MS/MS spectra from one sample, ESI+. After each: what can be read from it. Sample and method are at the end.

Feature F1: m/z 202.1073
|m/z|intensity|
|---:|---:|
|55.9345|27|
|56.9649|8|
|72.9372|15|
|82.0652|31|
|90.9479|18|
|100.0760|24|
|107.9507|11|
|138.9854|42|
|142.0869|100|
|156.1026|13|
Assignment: Ion formula C9H16NO4+; adduct and structure open. Another ion of the same compound would help confirm this. Eluted at 55 s.

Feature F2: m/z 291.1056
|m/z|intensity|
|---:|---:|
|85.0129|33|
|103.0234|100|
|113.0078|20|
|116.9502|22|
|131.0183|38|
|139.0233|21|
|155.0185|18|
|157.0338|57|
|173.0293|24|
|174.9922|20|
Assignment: Unknown. Eluted at 55 s.

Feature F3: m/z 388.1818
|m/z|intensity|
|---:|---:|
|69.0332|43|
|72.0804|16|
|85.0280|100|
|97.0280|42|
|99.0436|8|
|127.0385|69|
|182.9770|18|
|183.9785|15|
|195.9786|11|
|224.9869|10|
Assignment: C14H30NO11+; most likely C14H26O11 as [M+NH4]+. No structure assigned. Eluted at 50 s.
Ranked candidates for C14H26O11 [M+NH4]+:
0.07 COC1OC(CO)C(OC2(C)OC(CO)C(O)C(O)C2O)C(O)C1O
0.06 COC1OC(COC2(C)OC(CO)C(O)C(O)C2O)C(O)C(O)C1O
0.05 Cellulose, microcrystalline, COC1OC(CO)C(OC2OC(CO)C(OC)C(O)C2O)C(O)C1O
0.04 CCOC1OC(COC2OC(CO)C(O)C(O)C2O)C(O)C(O)C1O
0.78 none of these
Annotated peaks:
182.9770 C3H3O9+
127.0385 C6H7O3+
99.0436 C5H7O2+
97.0280 C5H5O2+
85.0280 C4H5O2+
69.0332 C4H5O+

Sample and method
Source: Piper nigrum
This injection: method: Orbitrap ID-X, LC-MS/MS
Dataset: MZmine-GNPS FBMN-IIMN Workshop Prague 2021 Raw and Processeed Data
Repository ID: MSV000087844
